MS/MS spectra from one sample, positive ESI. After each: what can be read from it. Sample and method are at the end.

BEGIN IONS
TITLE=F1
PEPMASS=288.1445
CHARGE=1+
102.0915 999 C5H12NO+
270.1333 629 C13H20NO5+
238.1067 514
88.0759 442 C4H10NO+
134.0601 353 C8H8NO+
116.0707 236 C5H10NO2+
128.0708 233 C6H10NO2+
139.0391 218 C7H7O3+
256.1182 216 C12H18NO5+
167.0344 214
183.0656 198 C9H11O4+
153.0551 192 C8H9O3+
196.0967 187 C10H14NO3+
210.1119 157 C11H16NO3+
252.1232 150 C13H18NO4+
181.0858 146 C10H13O3+
182.0816 145 C9H12NO3+
194.0812 144 C10H12NO3+
179.0706 141 C10H11O3+
98.0603 141 C5H8NO+
151.0753 135 C9H11O2+
214.1440 131 C11H20NO3+
178.0869 129 C10H12NO2+
214.1066 127
224.0916 123 C11H14NO4+
220.0982 118 C12H14NO3+
270.1725 117
138.0552 116 C7H8NO2+
123.0808 115 C8H11O+
176.0709 114 C10H10NO2+
111.0436 105 C6H7O2+
137.0601 105 C8H9O2+
140.0712 104 C7H10NO2+
166.0861 103 C9H12NO2+
114.0556 101 C5H8NO2+
247.1057 99
END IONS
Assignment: Ion C13H22NO6+, likely [M+H]+ of C13H21NO6; structure open. (p = 0.71). RT = 2.5 min

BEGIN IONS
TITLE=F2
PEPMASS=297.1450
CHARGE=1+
297.1465 999 C14H21N2O5+ precursor
279.1348 212 C14H19N2O4+
250.9393 121
232.9283 115
265.1213 88
237.1247 77 C12H17N2O3+
280.1197 74
111.0919 72 C6H11N2+
247.1089 52 C13H15N2O3+
279.1719 51
234.1129 46 C13H16NO3+
220.0971 44 C12H14NO3+
251.1396 42 C13H19N2O3+
219.1140 41 C12H15N2O2+
265.0829 39
180.0660 39 C9H10NO3+
124.0760 38 C7H10NO+
252.1236 37 C13H18NO4+
204.9339 35
253.1713 33
262.1079 31 C14H16NO4+
223.1091 29 C11H15N2O3+
279.0992 28
248.0930 28 C13H14NO4+
145.1016 27 C11H13+
251.1036 27 C12H15N2O4+
192.1023 26 C11H14NO2+
208.0966 26 C11H14NO3+
110.0603 26 C6H8NO+
177.0911 25 C11H13O2+
159.0812 23 C11H11O+
176.1061 23
173.0966 23 C12H13O+
178.0866 22 C10H12NO2+
236.1283 22 C13H18NO3+
261.1244 22 C14H17N2O3+
END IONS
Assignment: Ion C14H21N2O5+, likely [M+H]+ of C14H20N2O5; structure open. (p = 0.76). RT = 2.6 min

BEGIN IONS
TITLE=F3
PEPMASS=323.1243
323.1244 999 C15H19N2O6+ precursor
305.1137 299 C15H17N2O5+
305.1507 250
291.0987 140 C14H15N2O5+
291.1351 136
277.1183 103 C14H17N2O4+
263.1034 95 C13H15N2O4+
263.1418 70
306.1390 70
245.0933 57 C13H13N2O3+
273.1242 57
261.1235 49 C14H17N2O3+
110.0604 48 C6H8NO+
279.1347 48 C14H19N2O4+
259.1069 47
278.1030 47 C14H16NO5+
234.1132 46 C13H16NO3+
124.0760 45 C7H10NO+
287.1014 42
287.1383 40
246.1129 40 C14H16NO3+
231.1146 39
309.1076 38 C14H17N2O6+
216.1030 37 C13H14NO2+
246.0785 37
138.0553 35 C7H8NO2+
245.1277 35
249.1258 34
136.0757 33 C8H10NO+
147.0811 33 C10H11O+
306.1029 33
98.0603 33 C5H8NO+
119.0859 33 C9H11+
204.1020 32 C12H14NO2+
235.1091 32 C12H15N2O3+
277.1503 32
END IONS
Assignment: Tentative composition C15H19N2O6+. (p = 0.76). RT = 2.6 min

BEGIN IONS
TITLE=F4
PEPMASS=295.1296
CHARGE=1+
295.1306 999 C14H19N2O5+ precursor
277.1188 225 C14H17N2O4+
263.1033 218 C13H15N2O4+
277.1555 113
249.1238 85 C13H17N2O3+
235.1095 77
263.1400 67
120.0812 62 C8H10N+
245.0918 55 C13H13N2O3+
217.0984 45 C12H13N2O2+
124.0762 44 C7H10NO+
193.0979 42 C10H13N2O2+
204.1386 40 C13H18NO+
278.1037 39 C14H16NO5+
190.0869 38 C11H12NO2+
250.1074 33 C13H16NO4+
278.1419 33
204.1022 29 C12H14NO2+
250.1444 29
234.1128 29 C13H16NO3+
138.0915 28 C8H12NO+
218.0818 27 C12H12NO3+
206.1183 27 C12H16NO2+
161.0965 27 C11H13O+
162.0915 26 C10H12NO+
109.0647 24 C7H9O+
232.0968 24 C13H14NO3+
267.1342 23 C13H19N2O4+
208.0979 23 C11H14NO3+
259.1081 22 C14H15N2O3+
166.0873 21 C9H12NO2+
190.1233 21 C12H16NO+
233.1300 21
147.0806 21 C10H11O+
110.0603 21 C6H8NO+
138.0553 21 C7H8NO2+
END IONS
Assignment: Ion C14H19N2O5+, likely [M+H]+ of C14H18N2O5; structure open. (p = 0.74). RT = 2.6 min.
Candidates for C14H18N2O5 [M+H]+, with the chance of each: Aspartame, COC(=O)C(Cc1ccccc1)NC(=O)C(N)CC(=O)O, p=6%; NC(=O)CCC(NC(Cc1ccccc1)C(=O)O)C(=O)O, p=4%; something else, p=90%

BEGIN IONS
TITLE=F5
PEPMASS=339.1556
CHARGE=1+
339.1575 999 C16H23N2O6+ precursor
321.1454 192 C16H21N2O5+
307.1302 118 C15H19N2O5+
321.1081 104
307.0935 86
322.1324 63
293.1125 57
293.1500 56 C15H21N2O4+
279.1324 48
279.1013 47
289.1189 46 C15H17N2O4+
275.0994 35
124.0759 33 C7H10NO+
275.1324 32
234.1131 32 C13H16NO3+
201.0915 31 C13H13O2+
261.0862 30
261.1220 30
204.1022 28 C12H14NO2+
244.0976 28 C14H14NO3+
303.1316 28
249.1240 28 C13H17N2O3+
162.0917 27 C10H12NO+
136.0757 27 C8H10NO+
304.1200 26
289.0840 25
147.0807 23 C10H11O+
247.1117 23
232.0980 23 C13H14NO3+
98.0600 22 C5H8NO+
276.1240 22 C15H18NO4+
262.1087 21 C14H16NO4+
278.1040 21
322.0917 21
174.0925 21 C11H12NO+
218.0828 20
END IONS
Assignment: Composition C16H23N2O6+; not identified further. This scan alone may not settle the call. (p = 0.92). RT = 2.6 min.
Candidates for C16H22N2O6 [M+H]+, with the chance of each: Pyriferine b, C=C1CCC(OC)C(=O)C1=C(O)C1(C)NC(=O)CCC(N)C(=O)O1, p=11%; something else, p=89%

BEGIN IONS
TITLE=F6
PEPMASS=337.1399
337.1404 999 C16H21N2O6+ precursor
319.1290 203 C16H19N2O5+
305.1140 131 C15H17N2O5+
319.1656 79
291.1343 79 C15H19N2O4+
277.1197 75 C14H17N2O4+
320.1152 53
305.1505 46
259.1077 39 C14H15N2O3+
320.1551 36
293.1502 36 C15H21N2O4+
273.1212 35 C12H19NO6+•
263.1034 34 C13H15N2O4+
275.1392 34 C15H19N2O3+
287.1392 31
124.0762 30 C7H10NO+
287.1032 30 C15H15N2O4+
319.0927 30
232.0961 27
301.1146 26
110.0602 26 C6H8NO+
249.1243 26 C13H17N2O3+
263.1410 25
145.1012 24 C11H13+
185.0963 22 C13H13O+
288.1238 22
152.0708 22 C8H10NO2+
216.1024 22 C13H14NO2+
188.1073 21 C12H14NO+
159.0804 21 C11H11O+
206.1181 20 C12H16NO2+
230.1185 20 C14H16NO2+
148.0759 20 C9H10NO+
277.1555 20
136.0760 19 C8H10NO+
202.1216 19
END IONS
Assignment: Tentative composition C16H21N2O6+. (p = 0.81). RT = 2.6 min

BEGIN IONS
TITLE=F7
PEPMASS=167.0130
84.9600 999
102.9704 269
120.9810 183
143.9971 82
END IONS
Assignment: Likely inorganic or metal-containing ion. (p = 0.80). RT = 2.6 min

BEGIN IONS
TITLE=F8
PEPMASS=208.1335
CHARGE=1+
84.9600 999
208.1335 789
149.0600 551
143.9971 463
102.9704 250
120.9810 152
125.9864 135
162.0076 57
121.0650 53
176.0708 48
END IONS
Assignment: Tentative composition C12H18NO2+. Possibly formed in the source. Some main peaks are unassigned, so the spectrum may be mixed. RT = 2.6 min

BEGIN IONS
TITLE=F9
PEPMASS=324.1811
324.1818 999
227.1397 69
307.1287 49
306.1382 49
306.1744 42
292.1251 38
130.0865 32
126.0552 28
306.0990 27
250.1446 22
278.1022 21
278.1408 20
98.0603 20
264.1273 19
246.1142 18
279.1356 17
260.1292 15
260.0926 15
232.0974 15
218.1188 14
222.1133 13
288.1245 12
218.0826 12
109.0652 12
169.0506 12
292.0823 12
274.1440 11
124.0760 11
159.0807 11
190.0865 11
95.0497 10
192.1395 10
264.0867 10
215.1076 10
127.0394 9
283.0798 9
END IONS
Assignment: Tentative composition C17H26NO5+. RT = 2.6 min

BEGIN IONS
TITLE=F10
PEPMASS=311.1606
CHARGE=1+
311.1624 999 C15H23N2O5+ precursor
293.1505 111 C15H21N2O4+
237.1240 108 C12H17N2O3+
293.1136 106
294.0979 90
279.1354 70 C14H19N2O4+
279.0986 69
294.1357 50
251.1042 43
251.1399 40 C13H19N2O3+
250.1079 37 C13H16NO4+
190.0866 37 C11H12NO2+
205.1005 34
248.1293 33 C14H18NO3+
265.1207 32
234.1133 32 C13H16NO3+
265.1559 31 C14H21N2O3+
222.1132 28 C12H16NO3+
124.0760 27 C7H10NO+
262.1081 27 C14H16NO4+
162.0917 27 C10H12NO+
261.1256 27
220.0973 27 C12H14NO3+
138.0554 27 C7H8NO2+
159.0807 26 C11H11O+
219.1137 25 C12H15N2O2+
188.1071 24 C12H14NO+
248.0931 24 C13H14NO4+
136.0762 24 C8H10NO+
202.0869 24 C12H12NO2+
233.0920 24 C12H13N2O3+
247.1441 24 C14H19N2O2+
233.1292 23 C13H17N2O2+
127.0390 23 C6H7O3+
247.1081 22 C13H15N2O3+
276.0878 21
END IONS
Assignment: Tentative composition C15H23N2O5+. (p = 0.89). RT = 2.6 min

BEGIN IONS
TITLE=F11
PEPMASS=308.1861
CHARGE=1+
308.1867 999 C17H26NO4+ precursor
290.1411 45
291.1343 36
290.1762 29 C17H24NO3+
290.1061 26
248.1295 18 C14H18NO3+
230.1549 17 C15H20NO+
84.0811 16 C5H10N+
230.1180 16 C14H16NO2+
234.1131 15 C13H16NO3+
276.1447 14
262.1100 14
276.0889 13
188.1082 12 C12H14NO+
152.0708 11 C8H10NO2+
263.1397 11
145.1014 11 C11H13+
230.0815 10
262.1469 10
216.1029 10
126.0549 9 C6H8NO2+
124.0758 9 C7H10NO+
162.0914 9 C10H12NO+
202.1234 9 C13H16NO+
220.1340 9 C13H18NO2+
206.1187 9 C12H16NO2+
220.0970 9 C12H14NO3+
174.0919 8 C11H12NO+
164.1070 8 C10H14NO+
190.0876 8
267.1341 8
259.1089 8
248.0921 8
204.1019 8 C12H14NO2+
111.0444 7 C6H7O2+
98.0605 7 C5H8NO+
END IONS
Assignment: Tentative composition C17H26NO4+. (p = 0.81). RT = 2.6 min.
Candidates for C17H25NO4 [M+H]+, with the chance of each: Cc1c2c(c(CCCO)c(C(C)C)c1[N+](=O)[O-])OC(C)(C)C2, p=13%; Cordypyridone D, COn1ccc2c(c1=O)C1C(C)C(O)C(C)CC1(C)C(C)O2, p=4%; CC(C)C1C2C(=O)OC1C13OCCN1CC1CCC2(O)C13C, p=4%; something else, p=79%

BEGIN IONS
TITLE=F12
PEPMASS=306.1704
306.1711 999 C17H24NO4+ precursor
257.1032 52
130.0860 24 C6H12NO2+
288.1267 23
265.1199 21
165.0552 17 C9H9O3+
87.0442 16 C4H7O2+
274.1454 16
289.1193 15
148.0973 15 C6H14NO3+
117.0551 13 C5H9O3+
85.0287 13 C4H5O2+
288.1613 13
246.1138 13 C14H16NO3+
239.0922 12
131.0710 11 C6H11O3+
113.0601 11 C6H9O2+
95.0494 10 C6H7O+
288.0904 10
228.1025 10 C14H14NO2+
137.0602 10 C8H9O2+
288.1957 9
88.0759 9 C4H10NO+
261.1252 9
246.1515 8
124.0760 8 C7H10NO+
127.0751 8 C7H11O2+
207.0639 8
138.0555 8 C7H8NO2+
218.1180 8 C13H16NO2+
232.0966 8 C13H14NO3+
158.0971 8 C11H12N+
94.0650 8 C6H8N+
225.0768 8
98.0603 7 C5H8NO+
274.1074 7
END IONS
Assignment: Ion C17H24NO4+, likely [M+H]+ of C17H23NO4; structure open. (p = 0.71). RT = 2.6 min

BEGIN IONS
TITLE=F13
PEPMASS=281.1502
281.1513 999 C14H21N2O4+ precursor
263.1399 88 C14H19N2O3+
249.1236 58 C13H17N2O3+
263.0483 37
138.0554 35 C7H8NO2+
263.1030 33
264.1246 31
110.0601 28 C6H8NO+
221.0952 26
235.1129 25
249.0892 25
221.1293 25 C12H17N2O2+
204.1025 19 C12H14NO2+
124.0761 17 C7H10NO+
135.0918 17 C8H11N2+
164.0709 17 C9H10NO2+
235.1447 17 C13H19N2O2+
162.0919 16 C10H12NO+
122.0602 16 C7H8NO+
112.0763 16 C6H10NO+
176.1078 16 C11H14NO+
170.0815 15 C8H12NO3+
231.1133 15 C13H15N2O2+
208.1346 15 C12H18NO2+
175.1126 14 C12H15O+
222.1125 14 C12H16NO3+
161.0962 13 C11H13O+
203.1205 12
220.0992 12
245.1301 12
236.1285 12 C13H18NO3+
232.0971 12 C13H14NO3+
190.0864 12 C11H12NO2+
148.0763 12 C9H10NO+
248.0266 11
107.0859 11 C8H11+
END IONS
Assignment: Tentative composition C14H21N2O4+. (p = 0.59). RT = 2.7 min

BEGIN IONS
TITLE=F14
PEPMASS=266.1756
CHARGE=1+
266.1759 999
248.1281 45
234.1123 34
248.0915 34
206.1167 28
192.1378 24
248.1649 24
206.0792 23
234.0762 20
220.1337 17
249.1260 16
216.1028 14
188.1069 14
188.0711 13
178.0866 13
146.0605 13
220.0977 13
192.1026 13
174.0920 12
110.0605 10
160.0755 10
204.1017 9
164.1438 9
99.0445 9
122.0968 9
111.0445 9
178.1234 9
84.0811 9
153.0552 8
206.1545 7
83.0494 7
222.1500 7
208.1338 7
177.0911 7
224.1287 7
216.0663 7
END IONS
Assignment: Tentative composition C15H24NO3+. RT = 2.7 min

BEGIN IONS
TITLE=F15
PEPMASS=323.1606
323.1623 999 C16H23N2O5+ precursor
305.1138 119
305.1501 109 C16H21N2O4+
291.1345 75 C15H19N2O4+
291.0989 72
277.1184 70 C14H17N2O4+
263.1039 55 C13H15N2O4+
279.1714 46 C15H23N2O3+
263.1389 38 C14H19N2O3+
277.1542 31 C15H21N2O3+
306.1385 30
245.0930 28 C13H13N2O3+
273.0869 28
249.1243 26 C13H17N2O3+
278.1403 26
259.1073 26 C14H15N2O3+
245.1280 25 C14H17N2O2+
234.1130 24 C13H16NO3+
273.1230 23 C15H17N2O3+
173.0966 22 C12H13O+
279.1365 22
261.1224 22
189.0914 20 C12H13O2+
233.1303 19
110.0603 19 C6H8NO+
309.1094 18
246.1129 18 C14H16NO3+
232.0976 18 C13H14NO3+
218.1190 17
148.0759 17 C9H10NO+
295.1325 16
260.0921 15 C14H14NO4+
188.1078 15 C12H14NO+
140.0711 15 C7H10NO2+
235.1082 15 C12H15N2O3+
161.0959 15 C11H13O+
END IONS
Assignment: Tentative composition C16H23N2O5+. (p = 0.81). RT = 2.7 min

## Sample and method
Source given for the study: environmental samples
MS platform: Q Exactive
Method: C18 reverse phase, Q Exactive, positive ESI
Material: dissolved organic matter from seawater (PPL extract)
Extract: solid phase extraction (PPL), methanol
Setting: Station M
Dataset: Lab ETNP 2017 and 2018
Tags: DOM, marine metabolomes
MassIVE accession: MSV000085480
